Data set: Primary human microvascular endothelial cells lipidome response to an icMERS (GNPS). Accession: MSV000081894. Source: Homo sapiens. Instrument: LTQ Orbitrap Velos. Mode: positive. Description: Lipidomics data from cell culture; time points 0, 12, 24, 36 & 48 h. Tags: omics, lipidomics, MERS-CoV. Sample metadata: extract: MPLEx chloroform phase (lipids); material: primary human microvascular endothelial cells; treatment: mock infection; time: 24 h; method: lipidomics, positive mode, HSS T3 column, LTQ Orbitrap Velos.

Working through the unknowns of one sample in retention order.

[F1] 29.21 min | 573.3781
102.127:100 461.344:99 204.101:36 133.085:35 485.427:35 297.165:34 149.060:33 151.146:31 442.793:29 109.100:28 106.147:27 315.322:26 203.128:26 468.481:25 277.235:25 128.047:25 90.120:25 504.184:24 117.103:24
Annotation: Low-mass fragments fit 109.100 C8H13+, 102.127 C6H16N+.

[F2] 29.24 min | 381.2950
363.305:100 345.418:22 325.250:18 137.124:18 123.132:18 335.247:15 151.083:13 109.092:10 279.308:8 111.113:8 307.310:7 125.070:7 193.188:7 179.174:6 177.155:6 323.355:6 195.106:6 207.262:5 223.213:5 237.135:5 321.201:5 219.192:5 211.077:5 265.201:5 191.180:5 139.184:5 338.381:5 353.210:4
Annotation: Tentative composition C21H42NaO4+. This scan alone may not settle the call.

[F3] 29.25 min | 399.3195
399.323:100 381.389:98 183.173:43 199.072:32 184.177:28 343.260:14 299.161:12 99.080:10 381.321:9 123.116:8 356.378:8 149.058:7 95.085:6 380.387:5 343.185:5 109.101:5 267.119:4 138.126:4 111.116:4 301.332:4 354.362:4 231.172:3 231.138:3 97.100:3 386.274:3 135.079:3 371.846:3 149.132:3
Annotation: Low-mass fragments fit 123.116 C9H15+, 99.080 C6H11O+, 95.085 C7H11+.

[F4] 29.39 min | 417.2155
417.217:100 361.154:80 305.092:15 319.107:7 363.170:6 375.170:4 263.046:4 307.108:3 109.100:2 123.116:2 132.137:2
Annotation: Formula candidates: C24H34O4P+ (90% of fragment height). Losses from the precursor: C4H8 to 361.154.

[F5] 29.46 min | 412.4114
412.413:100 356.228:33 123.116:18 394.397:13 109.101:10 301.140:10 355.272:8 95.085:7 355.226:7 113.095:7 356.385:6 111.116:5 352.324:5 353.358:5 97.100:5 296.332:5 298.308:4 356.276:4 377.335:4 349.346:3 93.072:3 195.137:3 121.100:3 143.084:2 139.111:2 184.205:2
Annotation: Tentative composition C26H54NO2+. This scan alone may not settle the call.

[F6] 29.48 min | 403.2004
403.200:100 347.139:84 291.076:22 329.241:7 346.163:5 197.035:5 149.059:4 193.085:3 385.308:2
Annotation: Tentative composition C23H32O4P+.
Candidates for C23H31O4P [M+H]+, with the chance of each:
  Cc1cc2c(c(C(C)(C)C)c1)OP(=O)(O)Oc1c(cc(C)cc1C(C)(C)C)C2, p=16%
  other, p=84%

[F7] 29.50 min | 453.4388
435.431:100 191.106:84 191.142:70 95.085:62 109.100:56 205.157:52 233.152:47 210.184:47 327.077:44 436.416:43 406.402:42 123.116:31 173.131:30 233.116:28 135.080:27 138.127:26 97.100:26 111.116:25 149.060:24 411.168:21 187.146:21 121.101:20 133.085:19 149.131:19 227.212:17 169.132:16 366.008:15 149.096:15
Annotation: Likely formula C28H56N2O2 ([M+H]+, ion C28H57N2O2+).

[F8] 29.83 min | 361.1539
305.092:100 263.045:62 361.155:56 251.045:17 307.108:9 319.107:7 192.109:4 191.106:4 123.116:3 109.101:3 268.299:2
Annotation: Formula candidates: C20H26O4P+ (87% of fragment height); C21H26ClO3+ (87% of fragment height). If right, neutral C20H25O4P, [M+H]+. Losses from the precursor: C4H8 to 305.092.

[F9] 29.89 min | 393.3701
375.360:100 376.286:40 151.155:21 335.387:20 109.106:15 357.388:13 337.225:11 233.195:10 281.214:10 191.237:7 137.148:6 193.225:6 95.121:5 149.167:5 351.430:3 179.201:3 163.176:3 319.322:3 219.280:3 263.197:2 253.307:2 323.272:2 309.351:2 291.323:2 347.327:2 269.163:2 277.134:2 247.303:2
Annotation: A weak lead: FA 26:2, C26H48O2, [M+H]+.

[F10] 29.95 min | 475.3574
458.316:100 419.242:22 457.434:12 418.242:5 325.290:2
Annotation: Tentative composition C29H48NO4+. What was isolated is the M+1 isotope of that ion.

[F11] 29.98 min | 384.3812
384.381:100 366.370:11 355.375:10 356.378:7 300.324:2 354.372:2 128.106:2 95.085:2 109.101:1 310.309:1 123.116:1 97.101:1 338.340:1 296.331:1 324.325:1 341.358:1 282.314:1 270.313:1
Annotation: Tentative composition C24H50NO2+.
Candidates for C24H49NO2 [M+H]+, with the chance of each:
  CCCCCCCCCCCCCCCCCCNCCCCCC(=O)O, p=30%
  8-(hexadecylamino)octanoic acid, CCCCCCCCCCCCCCCCNCCCCCCCC(=O)O, p=10%
  NAE 22:0, CCCCCCCCCCCCCCCCCCCCCC(=O)NCCO, p=7%
  other, p=53%

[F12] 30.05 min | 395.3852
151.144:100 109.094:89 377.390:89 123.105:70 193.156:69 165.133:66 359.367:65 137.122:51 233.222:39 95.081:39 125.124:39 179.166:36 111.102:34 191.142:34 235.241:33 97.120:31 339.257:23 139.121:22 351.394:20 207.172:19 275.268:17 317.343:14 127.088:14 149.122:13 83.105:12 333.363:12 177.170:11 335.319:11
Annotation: The ion is C26H51O2+. This scan alone may not settle the call. Some main peaks are unassigned, so the spectrum may be mixed.

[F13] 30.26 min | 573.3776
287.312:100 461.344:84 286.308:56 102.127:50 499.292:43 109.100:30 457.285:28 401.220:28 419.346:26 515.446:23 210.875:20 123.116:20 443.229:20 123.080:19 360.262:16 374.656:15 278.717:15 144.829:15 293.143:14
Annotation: Low-mass fragments fit 123.116 C9H15+, 123.080 C8H11O+, 109.100 C8H13+, 102.127 C6H16N+.

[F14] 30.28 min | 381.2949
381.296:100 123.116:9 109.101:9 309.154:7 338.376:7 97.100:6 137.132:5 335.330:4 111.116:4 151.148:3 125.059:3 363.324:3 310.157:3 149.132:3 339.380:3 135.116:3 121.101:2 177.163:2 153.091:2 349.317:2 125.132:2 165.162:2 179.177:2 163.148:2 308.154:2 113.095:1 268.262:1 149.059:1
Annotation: Tentative composition C21H42NaO4+.

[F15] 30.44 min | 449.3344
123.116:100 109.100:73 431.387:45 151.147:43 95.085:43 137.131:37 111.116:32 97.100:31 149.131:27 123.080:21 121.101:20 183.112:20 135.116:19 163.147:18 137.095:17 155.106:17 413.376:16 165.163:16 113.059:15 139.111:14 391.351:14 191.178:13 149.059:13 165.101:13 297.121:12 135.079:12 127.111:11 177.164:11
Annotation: Low-mass fragments fit 151.147 C11H19+, 149.131 C11H17+, 137.131 C10H17+, 123.116 C9H15+, 111.116 C8H15+, 109.100 C8H13+, 97.100 C7H13+, 95.085 C7H11+.

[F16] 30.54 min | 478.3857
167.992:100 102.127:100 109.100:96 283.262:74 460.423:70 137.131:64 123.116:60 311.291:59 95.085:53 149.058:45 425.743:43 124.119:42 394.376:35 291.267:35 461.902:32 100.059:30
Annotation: Tentative composition C29H52NO4+.

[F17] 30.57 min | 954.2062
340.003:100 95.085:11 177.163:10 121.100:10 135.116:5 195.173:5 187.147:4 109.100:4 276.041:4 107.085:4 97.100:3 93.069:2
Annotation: Low-mass fragments fit 135.116 C10H15+, 121.100 C9H13+, 95.085 C7H11+.

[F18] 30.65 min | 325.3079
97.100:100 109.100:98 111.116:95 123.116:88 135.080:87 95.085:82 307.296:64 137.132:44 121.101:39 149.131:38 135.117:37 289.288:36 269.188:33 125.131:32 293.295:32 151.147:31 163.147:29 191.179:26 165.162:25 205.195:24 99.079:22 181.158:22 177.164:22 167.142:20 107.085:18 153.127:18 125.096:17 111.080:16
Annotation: Likely formula C21H40O2 ([M+H]+, ion C21H41O2+).

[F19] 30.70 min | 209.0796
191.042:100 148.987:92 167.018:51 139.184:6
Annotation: Tentative composition C11H13O4+. This scan alone may not settle the call. Some main peaks are unassigned, so the spectrum may be mixed.
